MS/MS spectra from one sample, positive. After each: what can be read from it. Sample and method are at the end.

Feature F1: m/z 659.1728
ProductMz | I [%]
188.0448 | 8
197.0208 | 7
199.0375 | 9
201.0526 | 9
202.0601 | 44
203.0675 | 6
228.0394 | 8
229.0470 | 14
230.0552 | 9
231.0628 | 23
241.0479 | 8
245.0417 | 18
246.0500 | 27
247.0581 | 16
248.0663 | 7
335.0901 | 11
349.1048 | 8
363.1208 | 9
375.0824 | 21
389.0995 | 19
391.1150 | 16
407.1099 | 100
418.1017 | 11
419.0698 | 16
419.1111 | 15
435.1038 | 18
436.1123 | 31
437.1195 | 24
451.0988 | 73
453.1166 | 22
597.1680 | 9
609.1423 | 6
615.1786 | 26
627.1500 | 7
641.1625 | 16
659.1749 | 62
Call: Ion C33H32NaO13+, likely [M+Na]+ of C33H32O13; structure open. Estimated probability 0.73. Retention time: 4.7 min.
Assigned peaks: 659.1749 C33H32NaO13+ precursor | 641.1625 C33H30NaO12+ (loss of H2O) | 627.1500 C32H28NaO12+ (loss of CH4O) | 453.1166 C22H22NaO9+ | 437.1195 C31H17O3+ | 436.1123 C22H21NaO8+• | 419.1111 C22H20NaO7+ | 418.1017 C22H19NaO7+• | 407.1099 C21H20NaO7+ | 391.1150 C21H20NaO6+ | 389.0995 C21H18NaO6+ | 363.1208 C20H20NaO5+ | 349.1048 C19H18NaO5+ | 335.0901 C18H16NaO5+ | 247.0581 C11H12NaO5+ | 246.0500 C11H11NaO5+• | 245.0417 C11H10NaO5+ | 241.0479 C12H10NaO4+ | 231.0628 C11H12NaO4+ | 229.0470 C11H10NaO4+ | 203.0675 C10H12NaO3+ | 202.0601 C10H11NaO3+• | 201.0526 C10H10NaO3+ | 199.0375 C10H8NaO3+ | 197.0208 C10H6NaO3+

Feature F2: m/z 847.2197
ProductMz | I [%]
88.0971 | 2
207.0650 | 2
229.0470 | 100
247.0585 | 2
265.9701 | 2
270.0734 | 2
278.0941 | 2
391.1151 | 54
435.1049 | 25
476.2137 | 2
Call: Tentative composition C44H40NaO16+. Another ion of the same compound would help confirm this. Estimated probability 0.60. Retention time: 4.8 min.
Assigned peaks: 435.1049 C22H20NaO8+ | 391.1151 C21H20NaO6+ | 229.0470 C11H10NaO4+

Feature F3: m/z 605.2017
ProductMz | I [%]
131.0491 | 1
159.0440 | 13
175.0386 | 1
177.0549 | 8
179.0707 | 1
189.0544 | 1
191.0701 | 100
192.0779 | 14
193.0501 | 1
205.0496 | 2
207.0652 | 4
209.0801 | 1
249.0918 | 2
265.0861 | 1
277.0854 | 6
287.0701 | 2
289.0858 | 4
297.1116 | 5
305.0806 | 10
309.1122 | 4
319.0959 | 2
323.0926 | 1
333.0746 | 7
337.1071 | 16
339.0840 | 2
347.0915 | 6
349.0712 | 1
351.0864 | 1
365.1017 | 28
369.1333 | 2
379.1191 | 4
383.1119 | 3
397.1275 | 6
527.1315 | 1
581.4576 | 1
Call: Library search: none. Candidate ion formulas, none certain: C33H33O11+ 0.74. Top candidate: [M+H]+ of C33H32O11. Assuming C33H33O11+: fragments: 397.1275 C22H21O7+, 379.1191 C22H19O6+, 365.1017 C21H17O6+, 347.0915 C21H15O5+, 337.1071 C20H17O5+, 305.0806 C19H13O4+, 297.1116 C18H17O4+, 277.0854 C18H13O3+, 191.0701 C11H11O3+, 177.0549 C10H9O3+, 159.0440 C10H7O2+. Retention time: 4.9 min.

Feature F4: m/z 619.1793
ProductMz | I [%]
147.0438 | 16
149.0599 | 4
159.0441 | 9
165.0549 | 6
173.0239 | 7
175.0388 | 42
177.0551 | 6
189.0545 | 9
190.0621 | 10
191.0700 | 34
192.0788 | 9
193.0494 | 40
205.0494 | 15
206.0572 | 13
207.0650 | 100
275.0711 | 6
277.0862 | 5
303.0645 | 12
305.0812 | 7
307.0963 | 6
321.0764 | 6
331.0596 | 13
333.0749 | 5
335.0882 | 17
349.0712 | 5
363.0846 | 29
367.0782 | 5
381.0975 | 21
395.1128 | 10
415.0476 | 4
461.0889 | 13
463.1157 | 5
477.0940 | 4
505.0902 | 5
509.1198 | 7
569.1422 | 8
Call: Tentative composition C33H31O12+. Estimated probability 0.75. Retention time: 4.9 min.
Assigned peaks: 461.0889 C25H17O9+ | 395.1128 C22H19O7+ | 381.0975 C21H17O7+ | 349.0712 C20H13O6+ | 331.0596 C20H11O5+ | 321.0764 C19H13O5+ | 307.0963 C19H15O4+ | 305.0812 C19H13O4+ | 277.0862 C18H13O3+ | 275.0711 C18H11O3+ | 207.0650 C11H11O4+ | 206.0572 C11H10O4+• | 205.0494 C11H9O4+ | 193.0494 C10H9O4+ | 191.0700 C11H11O3+ | 189.0545 C11H9O3+ | 177.0551 C10H9O3+ | 175.0388 C10H7O3+ | 165.0549 C9H9O3+ | 159.0441 C10H7O2+ | 149.0599 C9H9O2+ | 147.0438 C9H7O2+

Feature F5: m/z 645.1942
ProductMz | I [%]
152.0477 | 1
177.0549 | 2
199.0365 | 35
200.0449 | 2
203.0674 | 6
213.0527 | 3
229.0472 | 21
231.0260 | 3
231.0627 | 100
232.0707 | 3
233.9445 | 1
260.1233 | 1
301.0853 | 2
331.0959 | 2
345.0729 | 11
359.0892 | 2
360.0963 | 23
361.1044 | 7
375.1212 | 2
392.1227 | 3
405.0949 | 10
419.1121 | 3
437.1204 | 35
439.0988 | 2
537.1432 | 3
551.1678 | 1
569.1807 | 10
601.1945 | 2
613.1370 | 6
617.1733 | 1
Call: Ion C33H34NaO12+, likely [M+Na]+ of C33H34O12; structure open. Estimated probability 0.74. Retention time: 4.9 min.
Assigned peaks: 437.1204 C22H22NaO8+ | 405.0949 C21H18NaO7+ | 361.1044 C20H18NaO5+ | 360.0963 C20H17NaO5+• | 345.0729 C19H14NaO5+ | 231.0627 C11H12NaO4+ | 229.0472 C11H10NaO4+ | 203.0674 C10H12NaO3+ | 199.0365 C10H8NaO3+

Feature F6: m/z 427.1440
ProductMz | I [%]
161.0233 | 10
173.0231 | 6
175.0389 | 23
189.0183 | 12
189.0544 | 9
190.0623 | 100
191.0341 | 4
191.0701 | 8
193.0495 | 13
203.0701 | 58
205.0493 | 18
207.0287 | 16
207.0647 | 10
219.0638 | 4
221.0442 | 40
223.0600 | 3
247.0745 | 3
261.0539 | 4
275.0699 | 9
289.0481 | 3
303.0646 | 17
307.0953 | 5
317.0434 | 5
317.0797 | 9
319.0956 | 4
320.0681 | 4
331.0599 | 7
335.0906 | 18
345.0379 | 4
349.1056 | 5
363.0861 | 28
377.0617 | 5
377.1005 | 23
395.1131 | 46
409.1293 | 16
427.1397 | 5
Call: Likely calcium adduct ion: CaC17H29N3O5S+. Estimated probability 0.66. Retention time: 4.9 min.

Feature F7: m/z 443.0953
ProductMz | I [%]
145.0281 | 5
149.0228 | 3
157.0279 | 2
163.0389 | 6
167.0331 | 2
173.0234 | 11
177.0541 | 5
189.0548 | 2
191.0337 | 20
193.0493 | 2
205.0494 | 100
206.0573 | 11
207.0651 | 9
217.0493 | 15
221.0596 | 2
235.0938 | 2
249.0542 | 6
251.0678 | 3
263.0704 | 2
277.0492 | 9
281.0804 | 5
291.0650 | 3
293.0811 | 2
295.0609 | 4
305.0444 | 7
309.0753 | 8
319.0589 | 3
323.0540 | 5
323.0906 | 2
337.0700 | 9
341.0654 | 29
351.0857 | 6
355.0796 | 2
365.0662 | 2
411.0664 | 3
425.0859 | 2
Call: Tentative composition C22H19O10+. Estimated probability 0.54. Retention time: 4.9 min.
Assigned peaks: 351.0857 C20H15O6+ (loss of C2H4O4) | 341.0654 C18H13O7+ | 337.0700 C19H13O6+ | 309.0753 C18H13O5+ | 281.0804 C17H13O4+ | 277.0492 C17H9O4+ | 249.0542 C16H9O3+ | 217.0493 C12H9O4+ | 207.0651 C11H11O4+ | 206.0573 C11H10O4+• | 205.0494 C11H9O4+ | 191.0337 C10H7O4+ | 177.0541 C10H9O3+ | 163.0389 C9H7O3+ | 145.0281 C9H5O2+

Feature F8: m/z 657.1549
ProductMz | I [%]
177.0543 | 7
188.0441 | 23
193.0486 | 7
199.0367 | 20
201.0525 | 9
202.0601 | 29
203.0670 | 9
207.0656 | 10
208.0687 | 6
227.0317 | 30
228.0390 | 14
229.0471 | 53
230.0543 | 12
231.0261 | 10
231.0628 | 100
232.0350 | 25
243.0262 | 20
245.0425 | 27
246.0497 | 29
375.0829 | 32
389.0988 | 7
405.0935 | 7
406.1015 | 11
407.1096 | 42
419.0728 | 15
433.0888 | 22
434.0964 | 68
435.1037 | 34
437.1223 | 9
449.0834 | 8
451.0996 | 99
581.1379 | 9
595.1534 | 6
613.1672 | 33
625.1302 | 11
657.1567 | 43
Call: Tentative composition C33H30NaO13+. Estimated probability 0.59. Retention time: 4.9 min.
Assigned peaks: 657.1567 C33H30NaO13+ precursor | 613.1672 C32H30NaO11+ (loss of CO2) | 451.0996 C22H20NaO9+ | 449.0834 C22H18NaO9+ | 434.0964 C22H19NaO8+• | 433.0888 C22H18NaO8+ | 419.0728 C21H16NaO8+ | 407.1096 C21H20NaO7+ | 406.1015 C21H19NaO7+• | 389.0988 C21H18NaO6+ | 246.0497 C11H11NaO5+• | 245.0425 C11H10NaO5+ | 243.0262 C11H8NaO5+ | 232.0350 C10H9NaO5+• | 231.0628 C11H12NaO4+ | 231.0261 C10H8NaO5+ | 229.0471 C11H10NaO4+ | 228.0390 C11H9NaO4+• | 227.0317 C11H8NaO4+ | 207.0656 C11H11O4+ | 202.0601 C10H11NaO3+• | 201.0525 C10H10NaO3+ | 199.0367 C10H8NaO3+ | 188.0441 C9H9NaO3+• | 177.0543 C10H9O3+

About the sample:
Organism: Stachytarpheta cayennensis
Acquired on: Q Exactive
Run details: latitude and longitude as deposited: 21.64 N, 158.06 W; method: C18 reverse phase, positive mode, Q Exactive; material: plant; extract: methanol-water (4:1)
Project: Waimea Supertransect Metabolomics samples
